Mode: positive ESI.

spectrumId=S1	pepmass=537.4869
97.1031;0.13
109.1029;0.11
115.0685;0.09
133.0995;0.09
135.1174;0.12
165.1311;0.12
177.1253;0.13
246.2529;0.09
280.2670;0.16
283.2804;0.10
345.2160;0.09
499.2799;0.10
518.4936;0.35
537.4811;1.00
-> Tentative composition C34H65O4+. This ion alone may not settle the call. tR 9.4 min.

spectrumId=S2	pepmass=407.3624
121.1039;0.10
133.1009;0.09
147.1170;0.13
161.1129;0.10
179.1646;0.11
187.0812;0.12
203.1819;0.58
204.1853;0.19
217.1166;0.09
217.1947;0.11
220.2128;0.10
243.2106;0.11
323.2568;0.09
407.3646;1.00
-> Tentative composition C30H47+. A better scan would help confirm this. tR 8.9 min.

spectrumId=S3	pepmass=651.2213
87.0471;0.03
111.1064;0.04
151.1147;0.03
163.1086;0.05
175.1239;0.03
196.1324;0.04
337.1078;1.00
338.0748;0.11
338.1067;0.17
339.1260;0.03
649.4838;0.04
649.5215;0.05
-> Tentative composition C36H36NaO10+. A better scan would help confirm this. tR 9.2 min.
Assigned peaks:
- 163.1086: C9H16NaO+

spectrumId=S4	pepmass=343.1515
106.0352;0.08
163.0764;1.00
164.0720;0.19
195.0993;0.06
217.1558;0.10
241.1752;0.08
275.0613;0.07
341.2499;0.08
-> Tentatively Di(propylene glycol) dibenzoate, CC(COCC(C)OC(=O)c1ccccc1)OC(=O)c1ccccc1 (C20H22O5, [M+H]+). A better scan would help confirm this. tR 9.7 min.
Ranked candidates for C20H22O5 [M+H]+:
- Di(propylene glycol) dibenzoate, CC(COCC(C)OC(=O)c1ccccc1)OC(=O)c1ccccc1, p=0.57
- 2-(2-benzoyloxypropoxy)propyl benzoate, CC(COC(=O)c1ccccc1)OCC(C)OC(=O)c1ccccc1, p=0.10
- 3-(3-benzoyloxypropoxy)propyl benzoate, O=C(OCCCOCCCOC(=O)c1ccccc1)c1ccccc1, p=0.09
- 2-(1-benzoyloxypropan-2-yloxy)propyl benzoate, CC(COC(=O)c1ccccc1)OC(C)COC(=O)c1ccccc1, p=0.08
- none of these, p=0.16
Assigned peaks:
- 163.0764: C10H11O2+
- 195.0993: C11H15O3+

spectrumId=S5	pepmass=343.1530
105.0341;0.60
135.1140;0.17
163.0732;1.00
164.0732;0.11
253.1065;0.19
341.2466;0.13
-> Ion formula C20H23O5+; adduct and structure open. A better scan would help confirm this. Much of the strong signal is not assigned to this ion. tR 9.7 min.

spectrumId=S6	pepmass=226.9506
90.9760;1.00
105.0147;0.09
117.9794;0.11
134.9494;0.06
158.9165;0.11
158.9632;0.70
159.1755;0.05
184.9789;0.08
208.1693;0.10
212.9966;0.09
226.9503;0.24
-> Likely salt cluster ion: C3HO4F3Na3+. A better scan would help confirm this. tR 9.9 min.

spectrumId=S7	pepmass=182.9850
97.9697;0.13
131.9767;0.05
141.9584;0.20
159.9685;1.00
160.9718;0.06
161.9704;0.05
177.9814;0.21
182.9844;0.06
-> Likely inorganic or metal-containing ion. tR 10.0 min.

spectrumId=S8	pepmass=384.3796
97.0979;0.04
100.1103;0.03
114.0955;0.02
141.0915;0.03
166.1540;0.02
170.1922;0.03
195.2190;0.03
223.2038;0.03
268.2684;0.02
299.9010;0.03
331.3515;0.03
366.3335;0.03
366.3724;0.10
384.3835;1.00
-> Tentative composition C24H50NO2+. tR 8.9 min.

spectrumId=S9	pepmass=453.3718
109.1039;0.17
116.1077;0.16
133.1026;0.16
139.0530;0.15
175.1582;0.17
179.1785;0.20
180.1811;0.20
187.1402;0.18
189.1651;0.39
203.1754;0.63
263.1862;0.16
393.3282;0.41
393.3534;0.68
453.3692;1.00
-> Tentative composition C31H49O2+. Much of the strong signal is not assigned to this ion. tR 8.9 min.

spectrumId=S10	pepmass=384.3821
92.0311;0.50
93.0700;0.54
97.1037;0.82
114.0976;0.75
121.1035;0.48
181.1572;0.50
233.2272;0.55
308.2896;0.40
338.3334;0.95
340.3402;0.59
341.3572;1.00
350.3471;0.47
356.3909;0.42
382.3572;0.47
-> Tentative composition C24H50NO2+. A better scan would help confirm this. tR 8.9 min.

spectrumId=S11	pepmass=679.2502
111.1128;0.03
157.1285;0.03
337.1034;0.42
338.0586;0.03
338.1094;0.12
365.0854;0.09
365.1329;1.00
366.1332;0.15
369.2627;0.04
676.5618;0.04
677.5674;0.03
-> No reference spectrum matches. Candidate ion formulas, none certain: C33H43O15+ 0.09. tR 9.8 min.

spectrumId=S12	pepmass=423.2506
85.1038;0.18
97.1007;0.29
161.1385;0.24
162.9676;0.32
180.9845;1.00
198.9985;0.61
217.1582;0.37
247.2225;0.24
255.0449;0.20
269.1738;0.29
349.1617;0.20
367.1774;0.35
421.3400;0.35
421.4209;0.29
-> Tentative composition C20H40O7P+. A better scan would help confirm this. tR 9.0 min.

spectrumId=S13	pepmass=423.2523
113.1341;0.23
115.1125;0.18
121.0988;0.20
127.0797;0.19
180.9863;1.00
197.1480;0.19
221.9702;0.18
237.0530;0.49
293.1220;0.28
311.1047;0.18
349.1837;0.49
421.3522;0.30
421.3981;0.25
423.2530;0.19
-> Tentative composition C20H40O7P+. A better scan would help confirm this. Much of the strong signal is not assigned to this ion. tR 9.2 min.

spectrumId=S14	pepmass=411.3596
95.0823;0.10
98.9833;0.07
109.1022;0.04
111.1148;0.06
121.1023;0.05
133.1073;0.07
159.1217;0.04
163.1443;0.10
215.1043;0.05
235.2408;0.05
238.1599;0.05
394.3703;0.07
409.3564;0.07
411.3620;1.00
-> Tentative composition C29H47O+. Possibly formed in the source. tR 9.1 min.

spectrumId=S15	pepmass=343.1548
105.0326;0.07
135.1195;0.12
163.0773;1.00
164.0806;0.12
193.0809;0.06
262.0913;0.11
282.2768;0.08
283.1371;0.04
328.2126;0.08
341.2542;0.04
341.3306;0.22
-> Ion formula C20H23O5+; adduct and structure open. A better scan would help confirm this. Much of the strong signal is not assigned to this ion. tR 9.1 min.

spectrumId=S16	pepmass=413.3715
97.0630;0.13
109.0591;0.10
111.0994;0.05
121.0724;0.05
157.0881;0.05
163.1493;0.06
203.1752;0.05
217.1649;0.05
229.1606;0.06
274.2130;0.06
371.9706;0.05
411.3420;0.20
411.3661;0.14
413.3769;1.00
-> Tentative composition C29H49O+. A better scan would help confirm this. tR 9.8 min.

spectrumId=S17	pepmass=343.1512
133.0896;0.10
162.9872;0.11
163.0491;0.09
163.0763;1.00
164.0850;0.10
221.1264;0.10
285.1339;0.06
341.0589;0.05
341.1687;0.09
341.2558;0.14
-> Tentatively Di(propylene glycol) dibenzoate, CC(COCC(C)OC(=O)c1ccccc1)OC(=O)c1ccccc1 (C20H22O5, [M+H]+). A better scan would help confirm this. tR 9.9 min.
Ranked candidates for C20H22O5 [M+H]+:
- Di(propylene glycol) dibenzoate, CC(COCC(C)OC(=O)c1ccccc1)OC(=O)c1ccccc1, p=0.57
- 2-(2-benzoyloxypropoxy)propyl benzoate, CC(COC(=O)c1ccccc1)OCC(C)OC(=O)c1ccccc1, p=0.10
- 3-(3-benzoyloxypropoxy)propyl benzoate, O=C(OCCCOCCCOC(=O)c1ccccc1)c1ccccc1, p=0.09
- 2-(1-benzoyloxypropan-2-yloxy)propyl benzoate, CC(COC(=O)c1ccccc1)OC(C)COC(=O)c1ccccc1, p=0.08
- none of these, p=0.16
Assigned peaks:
- 163.0763: C10H11O2+

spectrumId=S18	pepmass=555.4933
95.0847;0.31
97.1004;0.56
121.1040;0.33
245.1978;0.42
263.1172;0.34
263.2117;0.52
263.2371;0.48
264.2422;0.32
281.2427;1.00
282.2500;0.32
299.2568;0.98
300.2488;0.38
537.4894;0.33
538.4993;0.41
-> Tentative composition C34H67O5+. A better scan would help confirm this. Much of the strong signal is not assigned to this ion. tR 9.5 min.

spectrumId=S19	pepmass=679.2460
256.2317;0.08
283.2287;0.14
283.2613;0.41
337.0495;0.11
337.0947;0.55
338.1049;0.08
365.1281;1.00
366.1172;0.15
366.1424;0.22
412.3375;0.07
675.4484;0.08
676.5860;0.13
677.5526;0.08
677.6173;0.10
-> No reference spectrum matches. Candidate ion formulas, none certain: C29H43O18+ 0.24. tR 9.7 min.

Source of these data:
Source given for the study: environmental samples
MS platform: maXis
Study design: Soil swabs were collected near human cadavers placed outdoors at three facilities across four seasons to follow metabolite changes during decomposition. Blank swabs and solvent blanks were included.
Run details: setting: semi-arid steppe facility; treatment: cadaver decomposition; material: soil swab near human cadaver; method: reverse phase C18, positive ESI, maXis II
Title: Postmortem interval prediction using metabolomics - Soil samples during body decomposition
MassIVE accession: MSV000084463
